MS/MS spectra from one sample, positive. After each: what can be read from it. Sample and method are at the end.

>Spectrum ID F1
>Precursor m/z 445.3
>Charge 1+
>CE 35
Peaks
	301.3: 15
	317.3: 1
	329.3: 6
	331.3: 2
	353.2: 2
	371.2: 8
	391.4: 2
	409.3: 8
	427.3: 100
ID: Best ion formula, uncertain: C27H41O5+. This spectrum alone may not be enough to confirm it. Elutes at 21.8 min.

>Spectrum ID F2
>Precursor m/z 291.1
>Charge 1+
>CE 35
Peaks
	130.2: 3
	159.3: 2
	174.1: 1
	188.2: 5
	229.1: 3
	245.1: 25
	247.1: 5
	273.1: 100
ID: [M+H]+ of C14H14N2O5; a weak lead is Malonyltryptophan, O=C(O)CC(=O)NC(Cc1c[nH]c2ccccc12)C(=O)O or something close to it. This spectrum alone may not be enough to confirm it. Confidence 0.50. Elutes at 23.3 min.
Chance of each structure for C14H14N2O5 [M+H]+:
- 37% Malonyltryptophan, O=C(O)CC(=O)NC(Cc1c[nH]c2ccccc12)C(=O)O
- 63% other

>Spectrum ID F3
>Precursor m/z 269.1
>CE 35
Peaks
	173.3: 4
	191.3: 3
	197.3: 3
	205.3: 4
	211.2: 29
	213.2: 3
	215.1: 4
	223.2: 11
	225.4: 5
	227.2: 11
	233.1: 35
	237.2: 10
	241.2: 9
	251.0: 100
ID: Best ion formula, uncertain: C14H21O5+. This spectrum alone may not be enough to confirm it. Elutes at 23.1 min.

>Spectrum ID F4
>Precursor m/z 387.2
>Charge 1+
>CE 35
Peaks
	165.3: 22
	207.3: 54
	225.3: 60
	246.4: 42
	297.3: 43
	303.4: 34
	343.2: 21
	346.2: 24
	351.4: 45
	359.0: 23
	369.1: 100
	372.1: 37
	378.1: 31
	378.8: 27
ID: Best ion formula, uncertain: C19H31O8+. This spectrum alone may not be enough to confirm it. Elutes at 19.6 min.

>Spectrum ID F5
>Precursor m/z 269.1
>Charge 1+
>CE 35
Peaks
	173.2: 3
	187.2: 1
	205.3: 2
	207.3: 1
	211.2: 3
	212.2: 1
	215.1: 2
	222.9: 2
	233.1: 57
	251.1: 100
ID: Best ion formula, uncertain: C14H21O5+. This spectrum alone may not be enough to confirm it. Elutes at 23.2 min.

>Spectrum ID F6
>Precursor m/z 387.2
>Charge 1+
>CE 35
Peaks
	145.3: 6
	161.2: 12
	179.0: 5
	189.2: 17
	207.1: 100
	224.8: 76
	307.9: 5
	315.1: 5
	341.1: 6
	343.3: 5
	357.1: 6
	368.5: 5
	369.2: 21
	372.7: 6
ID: Best ion formula, uncertain: C19H31O8+. This spectrum alone may not be enough to confirm it. Elutes at 19.5 min.

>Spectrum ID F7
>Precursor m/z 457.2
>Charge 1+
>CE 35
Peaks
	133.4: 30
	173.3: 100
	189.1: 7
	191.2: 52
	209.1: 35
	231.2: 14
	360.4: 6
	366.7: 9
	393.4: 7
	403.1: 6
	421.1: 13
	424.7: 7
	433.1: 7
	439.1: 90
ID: Best ion formula, uncertain: C22H33O10+. This spectrum alone may not be enough to confirm it. Elutes at 22.5 min.

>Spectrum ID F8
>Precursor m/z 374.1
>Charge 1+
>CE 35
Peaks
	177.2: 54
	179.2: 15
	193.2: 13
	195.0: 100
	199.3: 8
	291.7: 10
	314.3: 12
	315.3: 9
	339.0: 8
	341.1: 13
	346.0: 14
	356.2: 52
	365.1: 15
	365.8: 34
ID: Best ion formula, uncertain: C16H24NO9+. This spectrum alone may not be enough to confirm it. Elutes at 19.5 min.

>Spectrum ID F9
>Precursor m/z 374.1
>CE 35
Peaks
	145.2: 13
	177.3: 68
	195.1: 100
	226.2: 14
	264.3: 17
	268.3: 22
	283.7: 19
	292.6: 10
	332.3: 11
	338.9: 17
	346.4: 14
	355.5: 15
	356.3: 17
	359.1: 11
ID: Best ion formula, uncertain: C16H24NO9+. This spectrum alone may not be enough to confirm it. Elutes at 19.6 min.

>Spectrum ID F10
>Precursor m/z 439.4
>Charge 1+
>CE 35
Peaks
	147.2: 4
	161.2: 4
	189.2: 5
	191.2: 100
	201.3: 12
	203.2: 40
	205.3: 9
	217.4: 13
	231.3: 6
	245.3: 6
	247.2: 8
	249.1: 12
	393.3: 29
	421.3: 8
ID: Best ion formula, uncertain: C30H47O2+. This spectrum alone may not be enough to confirm it. Elutes at 28.8 min.

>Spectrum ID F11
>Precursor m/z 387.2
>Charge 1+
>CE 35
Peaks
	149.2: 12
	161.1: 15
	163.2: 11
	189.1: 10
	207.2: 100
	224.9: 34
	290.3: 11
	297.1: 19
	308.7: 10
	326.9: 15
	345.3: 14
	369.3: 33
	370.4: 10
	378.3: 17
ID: Best ion formula, uncertain: C19H31O8+. This spectrum alone may not be enough to confirm it. Elutes at 19.5 min.

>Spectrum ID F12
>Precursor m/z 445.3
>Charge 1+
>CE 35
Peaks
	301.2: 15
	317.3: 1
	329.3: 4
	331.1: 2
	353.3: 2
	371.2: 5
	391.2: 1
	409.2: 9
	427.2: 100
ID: Best ion formula, uncertain: C27H41O5+. This spectrum alone may not be enough to confirm it. Elutes at 21.8 min.

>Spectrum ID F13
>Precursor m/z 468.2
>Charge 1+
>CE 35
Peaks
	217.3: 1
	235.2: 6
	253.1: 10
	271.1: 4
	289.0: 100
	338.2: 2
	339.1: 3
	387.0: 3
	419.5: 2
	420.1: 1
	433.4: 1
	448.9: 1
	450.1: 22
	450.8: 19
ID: Best ion formula, uncertain: C20H38NO11+. This spectrum alone may not be enough to confirm it. Elutes at 21.1 min.

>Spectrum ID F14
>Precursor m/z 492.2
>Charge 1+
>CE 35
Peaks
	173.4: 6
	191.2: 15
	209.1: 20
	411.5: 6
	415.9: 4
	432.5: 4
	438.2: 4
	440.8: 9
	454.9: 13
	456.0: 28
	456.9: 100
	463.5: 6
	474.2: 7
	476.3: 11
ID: Best ion formula, uncertain: C22H38NO11+. This spectrum alone may not be enough to confirm it. Elutes at 22.4 min.

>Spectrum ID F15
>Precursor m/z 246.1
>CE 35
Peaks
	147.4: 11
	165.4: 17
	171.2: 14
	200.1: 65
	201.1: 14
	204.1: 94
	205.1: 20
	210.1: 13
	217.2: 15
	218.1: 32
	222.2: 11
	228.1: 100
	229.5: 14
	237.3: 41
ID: Best ion formula, uncertain: C13H16N3O2+. This spectrum alone may not be enough to confirm it. Elutes at 17.1 min.

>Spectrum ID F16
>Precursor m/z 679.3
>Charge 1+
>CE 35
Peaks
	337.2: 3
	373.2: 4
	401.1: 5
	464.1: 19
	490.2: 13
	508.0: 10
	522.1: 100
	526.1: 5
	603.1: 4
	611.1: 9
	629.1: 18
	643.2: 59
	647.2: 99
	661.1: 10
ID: Best ion formula, uncertain: C35H43N4O10+. This spectrum alone may not be enough to confirm it. Elutes at 24.6 min.

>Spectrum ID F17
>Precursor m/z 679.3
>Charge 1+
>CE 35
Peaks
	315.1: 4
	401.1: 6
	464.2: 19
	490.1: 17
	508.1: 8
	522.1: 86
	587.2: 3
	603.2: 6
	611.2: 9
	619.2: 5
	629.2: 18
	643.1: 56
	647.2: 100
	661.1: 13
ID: Best ion formula, uncertain: C35H43N4O10+. This spectrum alone may not be enough to confirm it. Elutes at 24.7 min.

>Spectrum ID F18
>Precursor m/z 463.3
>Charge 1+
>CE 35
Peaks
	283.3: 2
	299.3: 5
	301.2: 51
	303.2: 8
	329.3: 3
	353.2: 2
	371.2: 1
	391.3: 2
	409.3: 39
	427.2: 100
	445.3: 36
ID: Best ion formula, uncertain: C27H43O6+. This spectrum alone may not be enough to confirm it. Elutes at 21.7 min.

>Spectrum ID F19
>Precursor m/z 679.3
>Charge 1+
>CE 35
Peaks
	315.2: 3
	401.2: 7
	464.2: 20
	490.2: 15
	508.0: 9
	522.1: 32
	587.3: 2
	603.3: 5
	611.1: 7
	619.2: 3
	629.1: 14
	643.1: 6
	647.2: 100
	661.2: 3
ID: Best ion formula, uncertain: C35H43N4O10+. This spectrum alone may not be enough to confirm it. Elutes at 25.0 min.

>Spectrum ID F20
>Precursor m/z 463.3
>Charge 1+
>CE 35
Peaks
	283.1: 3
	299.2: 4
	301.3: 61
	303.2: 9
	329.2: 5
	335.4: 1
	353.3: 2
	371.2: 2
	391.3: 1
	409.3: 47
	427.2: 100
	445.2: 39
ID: Best ion formula, uncertain: C27H43O6+. This spectrum alone may not be enough to confirm it. Elutes at 21.8 min.

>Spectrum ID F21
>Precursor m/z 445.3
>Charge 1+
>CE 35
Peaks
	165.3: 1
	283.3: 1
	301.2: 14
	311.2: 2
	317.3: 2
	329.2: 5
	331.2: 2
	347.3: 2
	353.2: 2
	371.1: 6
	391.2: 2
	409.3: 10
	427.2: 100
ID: Best ion formula, uncertain: C27H41O5+. This spectrum alone may not be enough to confirm it. Elutes at 21.8 min.

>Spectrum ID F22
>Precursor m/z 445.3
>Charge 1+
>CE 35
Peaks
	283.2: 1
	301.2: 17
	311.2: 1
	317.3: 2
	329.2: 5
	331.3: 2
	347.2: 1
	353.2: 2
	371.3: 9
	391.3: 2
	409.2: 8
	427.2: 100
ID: Best ion formula, uncertain: C27H41O5+. This spectrum alone may not be enough to confirm it. Elutes at 21.7 min.

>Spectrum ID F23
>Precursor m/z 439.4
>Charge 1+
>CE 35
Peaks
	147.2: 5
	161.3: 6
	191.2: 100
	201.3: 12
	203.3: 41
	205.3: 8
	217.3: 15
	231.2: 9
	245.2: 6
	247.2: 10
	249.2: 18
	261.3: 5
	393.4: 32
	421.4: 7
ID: Best ion formula, uncertain: C30H47O2+. This spectrum alone may not be enough to confirm it. Elutes at 28.7 min.

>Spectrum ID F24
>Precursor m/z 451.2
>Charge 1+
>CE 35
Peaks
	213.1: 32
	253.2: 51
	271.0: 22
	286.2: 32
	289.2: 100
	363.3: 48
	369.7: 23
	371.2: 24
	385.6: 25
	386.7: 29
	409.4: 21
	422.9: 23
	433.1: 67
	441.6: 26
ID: Best ion formula, uncertain: C21H31N4O7+. This spectrum alone may not be enough to confirm it. Elutes at 21.1 min.

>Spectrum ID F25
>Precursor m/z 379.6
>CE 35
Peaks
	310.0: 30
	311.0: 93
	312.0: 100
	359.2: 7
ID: Reads as multiply charged ion. Another ion of the same compound would help confirm this. Confidence 0.90. The spectrum may be mixed. Elutes at 25.0 min.

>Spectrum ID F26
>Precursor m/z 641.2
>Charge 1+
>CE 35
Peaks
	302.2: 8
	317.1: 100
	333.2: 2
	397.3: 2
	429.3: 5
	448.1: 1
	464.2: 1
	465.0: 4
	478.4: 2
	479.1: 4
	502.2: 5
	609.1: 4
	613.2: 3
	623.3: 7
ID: Best ion formula, uncertain: C28H33O17+. This spectrum alone may not be enough to confirm it. Confidence 0.62. Elutes at 21.2 min.

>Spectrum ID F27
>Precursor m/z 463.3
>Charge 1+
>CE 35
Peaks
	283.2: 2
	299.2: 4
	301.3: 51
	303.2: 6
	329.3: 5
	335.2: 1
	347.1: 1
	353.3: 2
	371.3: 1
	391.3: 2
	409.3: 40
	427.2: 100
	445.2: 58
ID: Best ion formula, uncertain: C27H43O6+. This spectrum alone may not be enough to confirm it. Elutes at 21.8 min.

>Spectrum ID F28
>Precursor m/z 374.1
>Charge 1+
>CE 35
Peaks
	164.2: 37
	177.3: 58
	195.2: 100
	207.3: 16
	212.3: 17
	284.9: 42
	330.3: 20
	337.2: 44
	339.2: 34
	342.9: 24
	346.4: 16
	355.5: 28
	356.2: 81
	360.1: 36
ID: Best ion formula, uncertain: C16H24NO9+. This spectrum alone may not be enough to confirm it. Elutes at 19.4 min.

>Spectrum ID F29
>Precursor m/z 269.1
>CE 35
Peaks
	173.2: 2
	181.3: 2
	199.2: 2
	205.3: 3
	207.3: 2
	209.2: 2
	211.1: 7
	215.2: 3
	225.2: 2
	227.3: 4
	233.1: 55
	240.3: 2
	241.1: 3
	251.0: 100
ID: Best ion formula, uncertain: C14H21O5+. This spectrum alone may not be enough to confirm it. Elutes at 23.1 min.

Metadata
Source given for the study: Spinacia oleracea
Instrument: LTQ-FT (Thermo Fisher Scientific)
Run details: organism: Spinacia oleracea; cultivar: Wasesaradaakari; tissue: leaf
Data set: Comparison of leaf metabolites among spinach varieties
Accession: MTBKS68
